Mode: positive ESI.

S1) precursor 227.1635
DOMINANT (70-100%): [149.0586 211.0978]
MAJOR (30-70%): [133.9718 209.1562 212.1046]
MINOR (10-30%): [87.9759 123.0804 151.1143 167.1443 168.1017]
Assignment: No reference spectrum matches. No formula scored well. Eluted at 91 s.

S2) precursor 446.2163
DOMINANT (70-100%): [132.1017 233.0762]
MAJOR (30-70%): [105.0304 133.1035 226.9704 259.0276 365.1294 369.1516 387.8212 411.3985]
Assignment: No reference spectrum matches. No formula scored well. Eluted at 108 s.

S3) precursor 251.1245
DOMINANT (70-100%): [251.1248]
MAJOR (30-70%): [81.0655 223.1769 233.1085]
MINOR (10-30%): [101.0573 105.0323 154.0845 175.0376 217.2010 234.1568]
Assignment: Ion formula probably C12H20NaO4+. A better scan would help confirm this. Much of the strong signal is not assigned to this ion. Eluted at 135 s.

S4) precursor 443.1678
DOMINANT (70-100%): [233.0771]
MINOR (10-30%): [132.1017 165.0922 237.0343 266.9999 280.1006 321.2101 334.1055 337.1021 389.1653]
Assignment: Ion formula probably C22H28NaO8+. Eluted at 160 s.

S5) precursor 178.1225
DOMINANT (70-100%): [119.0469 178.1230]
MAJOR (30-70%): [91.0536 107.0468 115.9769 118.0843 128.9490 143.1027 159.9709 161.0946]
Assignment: Ion formula probably C11H16NO+. Much of the strong signal is not assigned to this ion. Eluted at 166 s.

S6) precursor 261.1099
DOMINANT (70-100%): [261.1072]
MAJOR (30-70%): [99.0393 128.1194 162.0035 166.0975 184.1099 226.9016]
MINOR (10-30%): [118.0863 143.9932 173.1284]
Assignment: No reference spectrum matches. No formula scored well. Fragments with one fitting formula: 118.0863 C5H12NO2+. Eluted at 196 s.

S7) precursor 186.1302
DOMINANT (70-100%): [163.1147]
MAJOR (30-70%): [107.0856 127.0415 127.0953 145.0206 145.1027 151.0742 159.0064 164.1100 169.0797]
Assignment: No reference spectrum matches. No formula scored well. Eluted at 231 s.

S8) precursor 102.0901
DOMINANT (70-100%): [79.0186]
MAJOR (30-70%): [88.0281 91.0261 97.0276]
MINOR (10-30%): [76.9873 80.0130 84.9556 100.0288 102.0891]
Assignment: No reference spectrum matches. No formula scored well. Eluted at 236 s.

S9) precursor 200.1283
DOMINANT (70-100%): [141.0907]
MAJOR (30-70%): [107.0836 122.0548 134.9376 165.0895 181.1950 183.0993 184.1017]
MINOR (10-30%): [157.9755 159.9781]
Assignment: The ion is C10H18NO3+. Much of the strong signal is not assigned to this ion. Eluted at 247 s.

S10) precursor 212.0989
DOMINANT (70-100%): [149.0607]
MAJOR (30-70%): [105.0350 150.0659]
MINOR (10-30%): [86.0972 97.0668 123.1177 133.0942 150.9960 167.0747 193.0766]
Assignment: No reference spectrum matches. No formula scored well. Eluted at 266 s.

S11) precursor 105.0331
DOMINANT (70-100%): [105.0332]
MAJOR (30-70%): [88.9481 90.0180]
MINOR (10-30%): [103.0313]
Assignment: Ion formula probably C7H5O+. May be an in-source fragment. Eluted at 273 s.

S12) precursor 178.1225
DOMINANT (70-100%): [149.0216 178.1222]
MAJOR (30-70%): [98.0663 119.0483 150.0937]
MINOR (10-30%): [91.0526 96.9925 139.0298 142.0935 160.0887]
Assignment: Ion formula probably C11H16NO+. The call may need more than this one scan. Eluted at 308 s.

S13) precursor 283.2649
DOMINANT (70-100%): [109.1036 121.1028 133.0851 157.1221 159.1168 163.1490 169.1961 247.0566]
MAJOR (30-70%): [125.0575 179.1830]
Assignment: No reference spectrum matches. No formula scored well. Fragments with one fitting formula: 169.1961 C12H25+. Eluted at 308 s.

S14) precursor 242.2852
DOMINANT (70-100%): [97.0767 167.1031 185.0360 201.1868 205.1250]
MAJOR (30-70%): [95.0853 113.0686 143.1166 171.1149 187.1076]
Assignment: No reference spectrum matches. No formula scored well. Eluted at 344 s.

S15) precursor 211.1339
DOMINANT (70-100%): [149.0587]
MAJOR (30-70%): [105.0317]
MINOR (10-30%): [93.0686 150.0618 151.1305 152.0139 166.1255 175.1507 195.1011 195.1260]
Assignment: Ion formula probably C12H19O3+. Another ion of the same compound would help confirm this. Eluted at 344 s.

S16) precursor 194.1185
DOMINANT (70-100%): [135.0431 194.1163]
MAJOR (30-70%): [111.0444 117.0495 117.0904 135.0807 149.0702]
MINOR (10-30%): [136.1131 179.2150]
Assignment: Peaks explained: 135.0807 C9H11O+, 135.0431 C8H7O2+, 117.0904 C6H13O2+, 111.0444 C6H7O2+. Ion formula probably C11H16NO2+. Confidence 0.89. Eluted at 366 s.

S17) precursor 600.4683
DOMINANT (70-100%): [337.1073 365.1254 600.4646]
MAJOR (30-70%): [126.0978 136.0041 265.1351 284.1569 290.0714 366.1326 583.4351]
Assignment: Ion formula probably C30H66NO10+. Much of the strong signal is not assigned to this ion. Eluted at 404 s.

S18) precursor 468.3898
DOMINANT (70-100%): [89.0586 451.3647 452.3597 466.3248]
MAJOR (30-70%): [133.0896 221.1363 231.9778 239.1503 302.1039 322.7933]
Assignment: Peaks explained: 452.3597 C23H50NO7+, 451.3647 C24H51O7+. Ion formula probably C24H54NO7+. Much of the strong signal is not assigned to this ion. Eluted at 405 s.

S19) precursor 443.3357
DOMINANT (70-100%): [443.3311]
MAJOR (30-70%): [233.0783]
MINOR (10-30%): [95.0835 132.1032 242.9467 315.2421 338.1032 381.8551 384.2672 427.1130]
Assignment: Ion formula probably C23H48NaO6+. Another ion of the same compound would help confirm this. Much of the strong signal is not assigned to this ion. Eluted at 408 s.

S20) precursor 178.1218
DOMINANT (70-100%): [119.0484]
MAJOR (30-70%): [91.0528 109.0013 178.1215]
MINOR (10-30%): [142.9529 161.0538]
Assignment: Ion formula probably C11H16NO+. A better scan would help confirm this. Eluted at 423 s.

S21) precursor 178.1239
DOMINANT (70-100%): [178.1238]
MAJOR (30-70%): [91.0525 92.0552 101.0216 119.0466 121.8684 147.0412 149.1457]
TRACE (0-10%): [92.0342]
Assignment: Ion formula probably C11H16NO+. A better scan would help confirm this. Much of the strong signal is not assigned to this ion. Eluted at 425 s.

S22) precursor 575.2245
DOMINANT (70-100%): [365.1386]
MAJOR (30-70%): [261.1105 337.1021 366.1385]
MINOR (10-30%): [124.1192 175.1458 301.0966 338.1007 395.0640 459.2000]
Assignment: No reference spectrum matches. No formula scored well. Eluted at 440 s.

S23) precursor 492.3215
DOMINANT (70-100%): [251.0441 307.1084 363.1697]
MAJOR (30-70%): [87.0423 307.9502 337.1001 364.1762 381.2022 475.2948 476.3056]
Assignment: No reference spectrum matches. Formula candidates: C30H42N3O3+ (55% of fragment height). Mass differences fit NH3 to 475.2948. Eluted at 450 s.

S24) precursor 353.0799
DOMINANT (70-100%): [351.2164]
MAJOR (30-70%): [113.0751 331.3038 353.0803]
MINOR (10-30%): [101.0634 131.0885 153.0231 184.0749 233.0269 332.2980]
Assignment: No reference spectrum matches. No formula scored well. Eluted at 473 s.

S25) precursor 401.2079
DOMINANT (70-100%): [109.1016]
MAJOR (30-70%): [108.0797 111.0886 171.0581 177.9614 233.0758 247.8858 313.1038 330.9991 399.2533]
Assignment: Ion formula probably C22H29N2O5+. Much of the strong signal is not assigned to this ion. Eluted at 479 s.

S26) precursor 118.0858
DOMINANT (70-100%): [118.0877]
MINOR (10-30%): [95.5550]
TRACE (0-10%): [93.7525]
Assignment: Ion formula probably C5H12NO2+. A better scan would help confirm this. Eluted at 510 s.

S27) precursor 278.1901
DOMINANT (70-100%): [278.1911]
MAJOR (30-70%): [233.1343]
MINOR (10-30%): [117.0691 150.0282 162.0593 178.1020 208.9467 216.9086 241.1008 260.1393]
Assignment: The ion is C20H24N+. A better scan would help confirm this. Eluted at 545 s.

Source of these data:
Species: Homo sapiens
Acquired on: maXis
Preparation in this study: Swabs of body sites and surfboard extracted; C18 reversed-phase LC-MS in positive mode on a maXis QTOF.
Material: skin swab: Ear
Method: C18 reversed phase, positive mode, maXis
Project: Surferbiome Ireland
